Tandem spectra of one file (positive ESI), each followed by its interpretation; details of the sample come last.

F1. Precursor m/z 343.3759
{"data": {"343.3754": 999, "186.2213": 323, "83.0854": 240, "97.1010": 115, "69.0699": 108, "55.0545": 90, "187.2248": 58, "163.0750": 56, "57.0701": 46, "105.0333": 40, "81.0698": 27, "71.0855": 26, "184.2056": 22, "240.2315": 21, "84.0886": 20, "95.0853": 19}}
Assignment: Best ion formula, uncertain: C22H48NO+. What was isolated is the M+1 isotope of that ion. (p = 0.87). Eluted at 6.2 min.

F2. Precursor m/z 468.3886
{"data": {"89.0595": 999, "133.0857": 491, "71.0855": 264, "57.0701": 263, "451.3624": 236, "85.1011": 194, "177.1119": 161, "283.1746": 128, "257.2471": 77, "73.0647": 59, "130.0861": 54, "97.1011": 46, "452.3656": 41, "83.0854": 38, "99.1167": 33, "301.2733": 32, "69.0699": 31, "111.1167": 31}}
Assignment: Tentatively Hexaethylene glycol monododecyl ether, CCCCCCCCCCCCOCCOCCOCCOCCOCCOCCO or a related isomer (C24H50O7, [M+NH4]+). (p = 0.57). Eluted at 6.7 min.
Structure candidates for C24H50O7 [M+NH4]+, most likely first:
Hexaethylene glycol monododecyl ether, CCCCCCCCCCCCOCCOCCOCCOCCOCCOCCO, p=0.57
not listed, p=0.43
Annotated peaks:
451.3624 = C24H51O7+ loss of NH3
283.1746 = C12H27O7+ loss of C12H27N
257.2471 = C16H33O2+
97.1011 = C7H13+
85.1011 = C6H13+
73.0647 = C4H9O+
71.0855 = C5H11+
57.0701 = C4H9+

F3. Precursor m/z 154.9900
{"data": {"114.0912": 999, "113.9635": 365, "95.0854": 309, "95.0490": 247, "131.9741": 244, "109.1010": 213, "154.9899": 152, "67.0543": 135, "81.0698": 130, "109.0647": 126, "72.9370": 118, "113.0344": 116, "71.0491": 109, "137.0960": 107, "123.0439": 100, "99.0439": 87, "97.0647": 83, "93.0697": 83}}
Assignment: Reads as iron adduct ion (FeC4H7N2O+). A better scan would help confirm this. (p = 0.94). Eluted at 5.4 min.

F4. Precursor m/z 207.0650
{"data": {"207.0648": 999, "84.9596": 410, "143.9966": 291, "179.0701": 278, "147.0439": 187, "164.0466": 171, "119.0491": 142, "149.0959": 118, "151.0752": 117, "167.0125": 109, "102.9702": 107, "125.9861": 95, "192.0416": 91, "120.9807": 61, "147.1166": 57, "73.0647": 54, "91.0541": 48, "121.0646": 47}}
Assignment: Best ion formula, uncertain: C11H11O4+. Eluted at 5.3 min.

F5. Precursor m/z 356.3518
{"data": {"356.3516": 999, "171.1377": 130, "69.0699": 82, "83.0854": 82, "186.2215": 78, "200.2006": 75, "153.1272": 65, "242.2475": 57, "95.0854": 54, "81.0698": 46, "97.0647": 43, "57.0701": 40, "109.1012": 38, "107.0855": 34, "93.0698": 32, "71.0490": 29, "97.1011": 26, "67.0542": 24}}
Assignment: Best ion formula, uncertain: C22H46NO2+. A better scan would help confirm this. (p = 0.80). Eluted at 5.9 min.
Annotated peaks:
356.3516 = C22H46NO2+ (precursor)
242.2475 = C15H32NO+ loss of C7H14O
200.2006 = C12H26NO+ loss of C10H20O
186.2215 = C12H28N+ loss of C10H18O2
171.1377 = C10H19O2+ loss of C12H27N
153.1272 = C10H17O+
109.1012 = C8H13+
107.0855 = C8H11+
97.1011 = C7H13+
97.0647 = C6H9O+
95.0854 = C7H11+
93.0698 = C7H9+
83.0854 = C6H11+
81.0698 = C6H9+
71.0490 = C4H7O+
69.0699 = C5H9+
67.0542 = C5H7+
57.0701 = C4H9+

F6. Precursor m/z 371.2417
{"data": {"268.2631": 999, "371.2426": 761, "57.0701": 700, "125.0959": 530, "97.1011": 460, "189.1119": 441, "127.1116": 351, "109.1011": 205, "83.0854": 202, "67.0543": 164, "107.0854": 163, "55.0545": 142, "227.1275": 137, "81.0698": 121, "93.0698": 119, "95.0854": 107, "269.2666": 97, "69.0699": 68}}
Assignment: Best ion formula, uncertain: C20H35O6+. (p = 0.77). Eluted at 6.0 min.
Annotated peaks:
371.2426 = C20H35O6+ (precursor)
227.1275 = C12H19O4+ loss of C8H16O2
189.1119 = C9H17O4+ loss of C11H18O2
127.1116 = C8H15O+
125.0959 = C8H13O+
109.1011 = C8H13+
107.0854 = C8H11+
97.1011 = C7H13+
95.0854 = C7H11+
93.0698 = C7H9+
83.0854 = C6H11+
81.0698 = C6H9+
69.0699 = C5H9+
67.0543 = C5H7+
57.0701 = C4H9+
55.0545 = C4H7+

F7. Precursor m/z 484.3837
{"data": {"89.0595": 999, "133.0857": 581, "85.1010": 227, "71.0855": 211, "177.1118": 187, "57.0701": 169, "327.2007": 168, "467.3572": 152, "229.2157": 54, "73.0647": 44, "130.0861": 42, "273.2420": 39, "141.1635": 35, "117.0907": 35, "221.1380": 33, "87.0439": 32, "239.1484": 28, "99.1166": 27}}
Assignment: Tentatively CCCCCCCCCCOCCOCCOCCOCCOCCOCCOCCO or a related isomer (C24H50O8, [M+NH4]+). Class: Organooxygen compounds. (p = 0.68). Eluted at 6.5 min.
Structure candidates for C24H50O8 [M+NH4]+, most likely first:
CCCCCCCCCCOCCOCCOCCOCCOCCOCCOCCO, p=0.68
not listed, p=0.32
Annotated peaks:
467.3572 = C24H51O8+ loss of NH3
327.2007 = C14H31O8+ loss of C10H23N
229.2157 = C14H29O2+
177.1118 = C8H17O4+
133.0857 = C6H13O3+
89.0595 = C4H9O2+
85.1010 = C6H13+
73.0647 = C4H9O+
71.0855 = C5H11+
57.0701 = C4H9+

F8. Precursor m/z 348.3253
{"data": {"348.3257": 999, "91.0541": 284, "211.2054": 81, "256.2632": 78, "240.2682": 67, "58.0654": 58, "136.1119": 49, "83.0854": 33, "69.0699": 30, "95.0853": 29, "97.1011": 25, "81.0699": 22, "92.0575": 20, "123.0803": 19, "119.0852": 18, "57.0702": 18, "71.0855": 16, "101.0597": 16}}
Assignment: Likely formula C23H42NO ([M]+, ion C23H42NO+). (p = 0.88). Eluted at 5.8 min.
Structure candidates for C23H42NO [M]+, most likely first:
CCCCCCCCCCCCC(O)C[N+](C)(C)Cc1ccccc1 (in silico), p=0.08
CC(O)CCCCCCCCCCCC[N+](C)(C)Cc1ccccc1 (in silico), p=0.03
not listed, p=0.89
Annotated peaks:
348.3257 = C23H42NO+ (precursor)
256.2632 = C16H34NO+ loss of C7H8
240.2682 = C16H34N+ loss of C7H8O
211.2054 = C14H27O+ loss of C9H15N
136.1119 = C9H14N+
123.0803 = C8H11O+
119.0852 = C9H11+
97.1011 = C7H13+
95.0853 = C7H11+
91.0541 = C7H7+
83.0854 = C6H11+
81.0699 = C6H9+
71.0855 = C5H11+
69.0699 = C5H9+
58.0654 = C3H8N+
57.0702 = C4H9+

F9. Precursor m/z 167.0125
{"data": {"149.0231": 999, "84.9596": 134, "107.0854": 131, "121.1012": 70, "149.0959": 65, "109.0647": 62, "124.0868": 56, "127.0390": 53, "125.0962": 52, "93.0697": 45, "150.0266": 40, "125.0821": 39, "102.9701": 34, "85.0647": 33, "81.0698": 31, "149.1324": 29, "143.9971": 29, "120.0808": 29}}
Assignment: Likely inorganic or metal-containing ion. A better scan would help confirm this. (p = 0.78). Eluted at 6.3 min.

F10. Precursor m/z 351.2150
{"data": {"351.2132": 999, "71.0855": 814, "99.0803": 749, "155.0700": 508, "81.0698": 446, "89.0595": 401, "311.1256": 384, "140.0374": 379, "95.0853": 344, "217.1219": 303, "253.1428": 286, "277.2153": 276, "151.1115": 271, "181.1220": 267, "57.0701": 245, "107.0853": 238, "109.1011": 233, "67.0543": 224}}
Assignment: Neutral losses: C2H2O3 to 277.2153. Candidate ion formulas, none certain: C20H31O5+, score 0.83. If C20H31O5+: main product ions: 277.2153 C18H29O2+, 253.1428 C14H21O4+, 217.1219 C14H17O2+, 181.1220 C11H17O2+, 155.0700 C8H11O3+, 151.1115 C10H15O+, 109.1011 C8H13+, 107.0853 C8H11+, 99.0803 C6H11O+, 95.0853 C7H11+, 81.0698 C6H9+, 71.0855 C5H11+, 67.0543 C5H7+, 57.0701 C4H9+. Eluted at 6.4 min.

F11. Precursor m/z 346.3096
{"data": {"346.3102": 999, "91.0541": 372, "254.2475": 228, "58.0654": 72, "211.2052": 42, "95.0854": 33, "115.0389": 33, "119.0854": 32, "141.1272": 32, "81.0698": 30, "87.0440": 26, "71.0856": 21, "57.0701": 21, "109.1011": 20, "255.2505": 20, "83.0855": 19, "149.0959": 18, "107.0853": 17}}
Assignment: Tentatively CC(=O)CCCCCCCCCCCC[N+](C)(C)Cc1ccccc1 or a related isomer (C23H40NO, [M]+). Class: Benzene and substituted derivatives. (p = 0.68). Eluted at 5.8 min.
Structure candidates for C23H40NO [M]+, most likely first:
CC(=O)CCCCCCCCCCCC[N+](C)(C)Cc1ccccc1, p=0.68
not listed, p=0.32
Annotated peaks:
346.3102 = C23H40NO+ (precursor)
254.2475 = C16H32NO+ loss of C7H8
211.2052 = C14H27O+ loss of C9H13N
149.0959 = C10H13O+ loss of C13H27N
141.1272 = C9H17O+
119.0854 = C9H11+
109.1011 = C8H13+
107.0853 = C8H11+
95.0854 = C7H11+
91.0541 = C7H7+
83.0855 = C6H11+
81.0698 = C6H9+
71.0856 = C5H11+
58.0654 = C3H8N+
57.0701 = C4H9+

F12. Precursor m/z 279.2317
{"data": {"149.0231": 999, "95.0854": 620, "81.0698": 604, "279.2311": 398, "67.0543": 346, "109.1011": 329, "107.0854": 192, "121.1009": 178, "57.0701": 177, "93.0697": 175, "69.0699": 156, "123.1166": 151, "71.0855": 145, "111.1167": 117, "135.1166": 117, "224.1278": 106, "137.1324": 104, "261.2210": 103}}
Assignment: Ion formula C18H31O2+; adduct and structure open. (p = 1.00). Eluted at 6.4 min.
Annotated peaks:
279.2311 = C18H31O2+ (precursor)
261.2210 = C18H29O+ loss of H2O
137.1324 = C10H17+ loss of C8H14O2
135.1166 = C10H15+ loss of C8H16O2
123.1166 = C9H15+ loss of C9H16O2
121.1009 = C9H13+ loss of C9H18O2
111.1167 = C8H15+ loss of C10H16O2
109.1011 = C8H13+ loss of C10H18O2
107.0854 = C8H11+ loss of C10H20O2
95.0854 = C7H11+ loss of C11H20O2
93.0697 = C7H9+ loss of C11H22O2
81.0698 = C6H9+ loss of C12H22O2
71.0855 = C5H11+
69.0699 = C5H9+
67.0543 = C5H7+
57.0701 = C4H9+

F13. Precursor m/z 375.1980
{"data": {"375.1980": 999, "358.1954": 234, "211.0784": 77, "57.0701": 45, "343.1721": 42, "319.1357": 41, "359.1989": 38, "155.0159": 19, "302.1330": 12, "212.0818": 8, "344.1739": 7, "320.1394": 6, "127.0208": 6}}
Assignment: Likely formula C22H30O3S ([M+H]+, ion C22H31O3S+). (p = 0.76). Eluted at 5.8 min.
Structure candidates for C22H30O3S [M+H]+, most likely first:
Cc1cc(O)c(C(C)(C)C)cc1S(=O)c1cc(C(C)(C)C)c(O)cc1C, p=0.36
Cc1cc(S(=O)c2cc(C)c(O)c(C(C)(C)C)c2)cc(C(C)(C)C)c1O, p=0.18
not listed, p=0.46
Annotated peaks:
375.1980 = C22H31O3S+ (precursor)
358.1954 = C22H30O2S+•
343.1721 = C21H27O2S+ loss of CH4O
319.1357 = C18H23O3S+ loss of C4H8
211.0784 = C11H15O2S+ loss of C11H16O
155.0159 = C7H7O2S+
57.0701 = C4H9+

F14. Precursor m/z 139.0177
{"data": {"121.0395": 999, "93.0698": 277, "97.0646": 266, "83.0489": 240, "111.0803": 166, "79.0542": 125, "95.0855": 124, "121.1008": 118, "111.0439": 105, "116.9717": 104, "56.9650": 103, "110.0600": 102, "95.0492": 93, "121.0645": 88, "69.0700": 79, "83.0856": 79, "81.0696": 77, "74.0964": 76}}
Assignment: No annotation. Eluted at 6.4 min.

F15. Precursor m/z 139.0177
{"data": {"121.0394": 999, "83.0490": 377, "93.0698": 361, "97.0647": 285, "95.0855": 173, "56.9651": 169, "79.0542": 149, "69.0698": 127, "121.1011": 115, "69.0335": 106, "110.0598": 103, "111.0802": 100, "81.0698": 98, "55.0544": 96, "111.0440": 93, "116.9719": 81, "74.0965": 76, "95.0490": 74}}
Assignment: Small ions: 55.0544 C4H7+. Eluted at 6.2 min.

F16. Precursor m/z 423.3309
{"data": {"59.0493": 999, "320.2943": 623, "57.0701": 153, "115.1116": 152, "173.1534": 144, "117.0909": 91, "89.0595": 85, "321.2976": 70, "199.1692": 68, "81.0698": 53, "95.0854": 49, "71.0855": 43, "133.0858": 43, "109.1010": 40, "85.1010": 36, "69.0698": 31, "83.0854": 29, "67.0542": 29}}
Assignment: Best ion formula, uncertain: C22H47O7+. This ion alone may not settle the call. (p = 0.79). Eluted at 6.2 min.
Annotated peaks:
199.1692 = C12H23O2+
173.1534 = C10H21O2+
133.0858 = C6H13O3+
117.0909 = C6H13O2+
115.1116 = C7H15O+
95.0854 = C7H11+
89.0595 = C4H9O2+
81.0698 = C6H9+
71.0855 = C5H11+
59.0493 = C3H7O+
57.0701 = C4H9+

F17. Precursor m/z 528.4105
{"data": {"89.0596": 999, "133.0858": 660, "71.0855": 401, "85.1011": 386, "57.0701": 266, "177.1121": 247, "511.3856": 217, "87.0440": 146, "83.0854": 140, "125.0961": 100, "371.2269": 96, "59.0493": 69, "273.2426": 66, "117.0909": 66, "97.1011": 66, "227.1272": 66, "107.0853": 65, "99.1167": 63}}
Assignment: Tentatively CCCCCCCCCCOCCOCCOCCOCCOCCOCCOCCOCCO or a related isomer (C26H54O9, [M+NH4]+). (p = 0.69). Eluted at 6.3 min.
Structure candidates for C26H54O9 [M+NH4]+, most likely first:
CCCCCCCCCCOCCOCCOCCOCCOCCOCCOCCOCCO, p=0.69
not listed, p=0.31
Annotated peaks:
371.2269 = C16H35O9+ loss of C10H23N
273.2426 = C16H33O3+
227.1272 = C12H19O4+
177.1121 = C8H17O4+
133.0858 = C6H13O3+
125.0961 = C8H13O+
117.0909 = C6H13O2+
107.0853 = C8H11+
99.1167 = C7H15+
97.1011 = C7H13+
89.0596 = C4H9O2+
87.0440 = C4H7O2+
85.1011 = C6H13+
83.0854 = C6H11+
71.0855 = C5H11+
59.0493 = C3H7O+
57.0701 = C4H9+

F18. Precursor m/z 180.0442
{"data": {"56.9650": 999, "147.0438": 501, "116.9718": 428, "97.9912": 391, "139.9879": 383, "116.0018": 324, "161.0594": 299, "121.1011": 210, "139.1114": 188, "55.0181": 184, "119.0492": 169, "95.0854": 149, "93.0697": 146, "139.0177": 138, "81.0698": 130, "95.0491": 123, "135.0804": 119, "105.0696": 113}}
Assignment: Small ions: 105.0696 C8H9+, 55.0181 C3H3O+. Eluted at 6.3 min.

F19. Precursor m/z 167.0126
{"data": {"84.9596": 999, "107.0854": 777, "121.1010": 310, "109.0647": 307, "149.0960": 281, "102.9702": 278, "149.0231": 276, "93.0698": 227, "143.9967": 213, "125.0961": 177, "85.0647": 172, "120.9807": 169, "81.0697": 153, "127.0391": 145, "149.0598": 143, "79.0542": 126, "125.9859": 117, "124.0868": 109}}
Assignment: Reads as calcium adduct ion (CaC5H7N2O2+). A better scan would help confirm this. (p = 0.87). Eluted at 5.3 min.

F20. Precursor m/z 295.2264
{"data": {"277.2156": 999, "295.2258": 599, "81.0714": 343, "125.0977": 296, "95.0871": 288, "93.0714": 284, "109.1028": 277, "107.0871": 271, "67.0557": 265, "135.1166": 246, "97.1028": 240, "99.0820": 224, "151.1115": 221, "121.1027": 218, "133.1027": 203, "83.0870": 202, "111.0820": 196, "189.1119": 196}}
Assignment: Ion formula C18H31O3+; adduct and structure open. A better scan would help confirm this. Eluted at 5.8 min.

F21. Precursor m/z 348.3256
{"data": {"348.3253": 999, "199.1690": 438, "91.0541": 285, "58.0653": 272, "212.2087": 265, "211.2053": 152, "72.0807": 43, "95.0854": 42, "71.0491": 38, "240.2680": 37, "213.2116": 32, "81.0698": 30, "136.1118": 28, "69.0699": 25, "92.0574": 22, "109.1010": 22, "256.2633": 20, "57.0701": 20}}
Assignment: Ion formula C23H42NO+; adduct and structure open. A better scan would help confirm this. (p = 0.95). Eluted at 6.2 min.
Annotated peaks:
348.3253 = C23H42NO+ (precursor)
256.2633 = C16H34NO+ loss of C7H8
240.2680 = C16H34N+ loss of C7H8O
211.2053 = C14H27O+ loss of C9H15N
136.1118 = C9H14N+
109.1010 = C8H13+
95.0854 = C7H11+
91.0541 = C7H7+
81.0698 = C6H9+
72.0807 = C4H10N+
71.0491 = C4H7O+
69.0699 = C5H9+
58.0653 = C3H8N+
57.0701 = C4H9+

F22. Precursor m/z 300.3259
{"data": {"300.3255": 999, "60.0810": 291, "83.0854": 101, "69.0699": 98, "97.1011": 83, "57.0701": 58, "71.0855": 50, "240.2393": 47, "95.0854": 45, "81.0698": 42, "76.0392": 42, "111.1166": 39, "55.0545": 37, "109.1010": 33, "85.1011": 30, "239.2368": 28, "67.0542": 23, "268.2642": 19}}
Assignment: Best ion formula, uncertain: C19H42NO+. A better scan would help confirm this. (p = 0.70). Eluted at 6.0 min.
Annotated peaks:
300.3255 = C19H42NO+ (precursor)
111.1166 = C8H15+ loss of C11H27NO
109.1010 = C8H13+ loss of C11H29NO
97.1011 = C7H13+
95.0854 = C7H11+
85.1011 = C6H13+
83.0854 = C6H11+
81.0698 = C6H9+
71.0855 = C5H11+
69.0699 = C5H9+
67.0542 = C5H7+
60.0810 = C3H10N+
57.0701 = C4H9+
55.0545 = C4H7+

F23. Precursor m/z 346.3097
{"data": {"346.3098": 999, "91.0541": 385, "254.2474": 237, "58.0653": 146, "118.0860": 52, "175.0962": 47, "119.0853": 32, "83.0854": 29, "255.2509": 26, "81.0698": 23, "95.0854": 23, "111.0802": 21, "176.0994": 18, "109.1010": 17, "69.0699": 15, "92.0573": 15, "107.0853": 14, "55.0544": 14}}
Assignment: Tentatively CC(=O)CCCCCCCCCCCC[N+](C)(C)Cc1ccccc1 or a related isomer (C23H40NO, [M]+). Class: Benzene and substituted derivatives. (p = 0.70). Eluted at 5.6 min.
Structure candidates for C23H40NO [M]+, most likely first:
CC(=O)CCCCCCCCCCCC[N+](C)(C)Cc1ccccc1, p=0.70
not listed, p=0.30
Annotated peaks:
346.3098 = C23H40NO+ (precursor)
254.2474 = C16H32NO+ loss of C7H8
119.0853 = C9H11+
111.0802 = C7H11O+
109.1010 = C8H13+
95.0854 = C7H11+
91.0541 = C7H7+
83.0854 = C6H11+
81.0698 = C6H9+
58.0653 = C3H8N+

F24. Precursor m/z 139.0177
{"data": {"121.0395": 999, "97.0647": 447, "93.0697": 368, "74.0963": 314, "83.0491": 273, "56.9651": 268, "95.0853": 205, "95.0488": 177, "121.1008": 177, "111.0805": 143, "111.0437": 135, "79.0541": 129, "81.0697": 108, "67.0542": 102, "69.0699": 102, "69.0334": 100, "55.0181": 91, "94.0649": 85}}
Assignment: Not annotated. Eluted at 5.3 min.

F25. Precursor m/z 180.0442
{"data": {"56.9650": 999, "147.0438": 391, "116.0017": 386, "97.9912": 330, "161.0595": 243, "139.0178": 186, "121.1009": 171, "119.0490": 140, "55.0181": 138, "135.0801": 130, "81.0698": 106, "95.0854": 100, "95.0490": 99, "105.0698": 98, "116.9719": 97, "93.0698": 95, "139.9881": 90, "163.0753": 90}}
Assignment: Small ions: 105.0698 C8H9+, 55.0181 C3H3O+. Eluted at 5.5 min.

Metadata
Source given for the study: built environment
Instrument: Q Exactive
Extract: 50% ethanol
Material: metal surface swab
Setting: teaching building
Method: C18 positive ESI Q Exactive Plus
Surface location: building_door_handle
Study: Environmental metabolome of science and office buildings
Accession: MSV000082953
